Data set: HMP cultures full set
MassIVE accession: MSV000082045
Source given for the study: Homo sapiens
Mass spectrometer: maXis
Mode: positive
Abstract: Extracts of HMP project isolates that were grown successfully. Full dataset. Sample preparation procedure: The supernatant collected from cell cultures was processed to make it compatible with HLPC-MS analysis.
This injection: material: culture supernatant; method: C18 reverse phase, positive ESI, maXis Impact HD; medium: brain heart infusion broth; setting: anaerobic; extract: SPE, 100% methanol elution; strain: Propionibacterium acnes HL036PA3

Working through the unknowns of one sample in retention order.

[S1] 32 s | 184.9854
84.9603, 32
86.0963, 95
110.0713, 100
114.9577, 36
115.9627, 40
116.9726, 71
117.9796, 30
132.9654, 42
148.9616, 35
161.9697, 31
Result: Reads as inorganic or metal-containing ion. This scan alone may not settle the call.

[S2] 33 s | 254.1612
98.0599, 2 (C5H8NO+)
125.0708, 7 (C6H9N2O+)
154.0739, 1
167.1179, 9 (C9H15N2O+ (C2H5N3O lost))
194.1286, 3 (C10H16N3O+ (CH4N2O lost))
195.1127, 53 (C10H15N2O2+ (CH5N3 lost))
196.1161, 6
237.1351, 3 (C11H17N4O2+ (NH3 lost))
254.1611, 100 (precursor)
Result: [M+H]+ of C11H19N5O2; a weak lead is Verpacamide A, NC(N)=NCCCC1NC(=O)C2CCCN2C1=O or something close to it. Likely class: Carboxylic acids and derivatives.
Possible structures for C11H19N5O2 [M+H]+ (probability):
  Verpacamide A, NC(N)=NCCCC1NC(=O)C2CCCN2C1=O, p=0.59
  other, p=0.41

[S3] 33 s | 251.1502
86.0963, 7 (C5H12N+)
110.0711, 27 (C5H8N3+)
122.0971, 6 (C8H12N+)
125.0703, 17 (C6H9N2O+)
166.0632, 6
167.1177, 27 (C9H15N2O+ (C3H4N2O lost))
178.1320, 7 (C10H16N3+ (C2H3NO2 lost))
194.1293, 5
195.1125, 100 (C10H15N2O2+ (C2H4N2 lost))
251.1510, 85 (precursor)
Result: Likely formula C12H18N4O2 ([M+H]+, ion C12H19N4O2+). Likely class: Carboxylic acids and derivatives.
Possible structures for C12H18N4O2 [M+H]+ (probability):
  Cyclo(histidyl-leucyl), CC(C)CC1NC(=O)C(Cc2cnc[nH]2)NC1=O, p=0.37
  other, p=0.63

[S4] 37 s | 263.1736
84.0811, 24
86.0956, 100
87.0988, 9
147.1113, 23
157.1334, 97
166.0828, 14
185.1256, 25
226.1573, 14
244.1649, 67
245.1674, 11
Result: Mass differences fit C6H6 to 185.1256. By mass alone: 86.0956 C5H12N+, 84.0811 C5H10N+. No formula scored well. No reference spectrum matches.

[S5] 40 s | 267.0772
84.0817, 2 (C5H10N+)
86.0551, 3
86.0950, 5 (C5H12N+)
129.0998, 4
147.1130, 3
197.1029, 3
203.0780, 32 (C9H12N2NaO2+ (CH4OS lost))
204.0815, 3
221.0883, 4 (C9H14N2NaO3+ (CH2S lost))
267.0771, 100 (precursor)
Result: [M+Na]+ of C10H16N2O3S; a weak lead is Cyclo(L-Pro-OMet), C[S+]([O-])CCC1NC(=O)C2CCCN2C1=O or something close to it. Likely class: Carboxylic acids and derivatives. Another ion of the same compound would help confirm this.

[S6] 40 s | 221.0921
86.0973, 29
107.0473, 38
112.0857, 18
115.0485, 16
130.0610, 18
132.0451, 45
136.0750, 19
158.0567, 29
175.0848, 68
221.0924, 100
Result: Likely formula C11H12N2O3 ([M+H]+, ion C11H13N2O3+).

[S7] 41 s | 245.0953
84.0808, 5 (C5H10N+)
86.0970, 3
120.0793, 3
125.0700, 17 (C6H9N2O+)
129.1015, 3
147.1133, 2
181.0970, 100 (C9H13N2O2+ (CH4OS lost))
182.0994, 12
245.0972, 10 (precursor)
Result: [M+H]+ of C10H16N2O3S; a weak lead is Cyclo(L-Pro-OMet), C[S+]([O-])CCC1NC(=O)C2CCCN2C1=O or something close to it. Likely class: Carboxylic acids and derivatives.
Possible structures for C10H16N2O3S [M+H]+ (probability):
  Cyclo(L-Pro-OMet), C[S+]([O-])CCC1NC(=O)C2CCCN2C1=O, p=0.61
  other, p=0.39

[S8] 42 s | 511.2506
127.0865, 51 (C6H11N2O+)
143.0790, 13
155.0835, 25
187.1069, 42 (C8H15N2O3+)
203.0809, 12 (C11H11N2O2+)
267.0773, 87 (C15H11N2O3+)
325.1500, 11 (C14H21N4O5+)
357.1784, 28
454.2264, 13 (C20H32N5O7+ (C2H3NO lost))
511.2520, 100 (precursor)
Result: Likely CC(NC(=O)C1CCCN1C(=O)CNC(=O)C1CC(O)CN1C(=O)C1CCCN1C(=O)CN)C(=O)O or a close isomer (C22H34N6O8, [M+H]+). Likely class: Polypeptides.
Possible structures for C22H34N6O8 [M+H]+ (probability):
  CC(NC(=O)C1CCCN1C(=O)CNC(=O)C1CC(O)CN1C(=O)C1CCCN1C(=O)CN)C(=O)O, p=0.70
  other, p=0.30

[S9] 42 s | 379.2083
84.0832, 4
112.0868, 5 (C5H10N3+)
120.0811, 4 (C8H10N+)
127.0868, 4 (C6H11N2O+)
155.0789, 4 (C5H9N5O+•)
166.0865, 5 (C9H12NO2+)
169.1062, 6
232.1404, 11 (C8H18N5O3+)
362.1811, 9 (C17H24N5O4+ (NH3 lost))
379.2071, 100 (precursor)
Result: Likely formula C17H26N6O4 ([M+H]+, ion C17H27N6O4+).
Possible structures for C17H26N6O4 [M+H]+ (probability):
  Gly-Arg-Phe, NCC(=O)NC(CCCN=C(N)N)C(=O)NC(Cc1ccccc1)C(=O)O, p=0.19
  Arg-Gly-Phe, NC(N)=NCCCC(N)C(=O)NCC(=O)NC(Cc1ccccc1)C(=O)O, p=0.19
  Phe-Gly-Arg, NC(N)=NCCCC(NC(=O)CNC(=O)C(N)Cc1ccccc1)C(=O)O, p=0.10
  Phe-Arg-Gly, NC(N)=NCCCC(NC(=O)C(N)Cc1ccccc1)C(=O)NCC(=O)O, p=0.10
  Gly-Phe-Arg, NCC(=O)NC(Cc1ccccc1)C(=O)NC(CCCN=C(N)N)C(=O)O, p=0.07
  other, p=0.35

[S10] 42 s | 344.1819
86.0964, 14 (C5H12N+)
102.0552, 24 (C4H8NO2+)
110.0707, 23 (C5H8N3+)
116.0708, 100 (C5H10NO2+)
185.1620, 23
187.1077, 51 (C8H15N2O3+)
201.1238, 71 (C9H17N2O3+)
227.1036, 18 (C10H15N2O4+)
229.1178, 46 (C10H17N2O4+)
244.1318, 16
Result: Best ion formula, uncertain: C15H26N3O6+.

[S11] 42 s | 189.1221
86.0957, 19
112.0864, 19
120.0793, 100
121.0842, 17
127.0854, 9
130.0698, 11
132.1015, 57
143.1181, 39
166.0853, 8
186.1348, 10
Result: Best ion formula, uncertain: C8H17N2O3+.

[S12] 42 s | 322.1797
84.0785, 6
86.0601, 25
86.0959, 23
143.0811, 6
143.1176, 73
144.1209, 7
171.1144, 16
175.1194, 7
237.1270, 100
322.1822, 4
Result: By mass alone: 86.0959 C5H12N+, 86.0601 C4H8NO+. No formula scored well. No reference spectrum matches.

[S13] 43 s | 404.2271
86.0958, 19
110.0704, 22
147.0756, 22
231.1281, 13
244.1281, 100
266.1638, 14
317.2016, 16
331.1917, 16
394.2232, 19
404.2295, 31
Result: By mass alone: 147.0756 C5H11N2O3+, 86.0958 C5H12N+. No formula scored well. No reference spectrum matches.

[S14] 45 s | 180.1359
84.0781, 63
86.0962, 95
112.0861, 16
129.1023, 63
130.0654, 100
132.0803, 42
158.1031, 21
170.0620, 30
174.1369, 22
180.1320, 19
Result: Best ion formula, uncertain: C9H19NNaO+. Another ion of the same compound would help confirm this. Much of the strong signal is not assigned to this ion.

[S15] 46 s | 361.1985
127.0857, 7 (C6H11N2O+)
129.1030, 14 (C6H13N2O+)
175.1174, 17 (C6H15N4O2+)
185.1658, 14
189.0874, 11 (C8H9N6+)
213.1601, 6 (C11H21N2O2+)
247.1179, 7 (C12H15N4O2+)
344.1745, 11
359.2645, 14
361.1977, 100 (precursor)
Result: Likely formula C17H24N6O3 ([M+H]+, ion C17H25N6O3+).
Possible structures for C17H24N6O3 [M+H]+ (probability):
  N=C(N)NCCCC(N)C(=O)NC(Cc1c[nH]c2ccccc12)C(=O)O, p=0.38
  tryptophylarginine, NC(N)=NCCCC(NC(=O)C(N)Cc1c[nH]c2ccccc12)C(=O)O, p=0.14
  NC(N)=NCCCC(N)C(=O)NC(Cc1cc2ccccc2[nH]1)C(=O)O, p=0.06
  NC(N)=NCCCC(N)C(=O)OC(=O)C(N)Cc1c[nH]c2ccccc12, p=0.04
  other, p=0.38
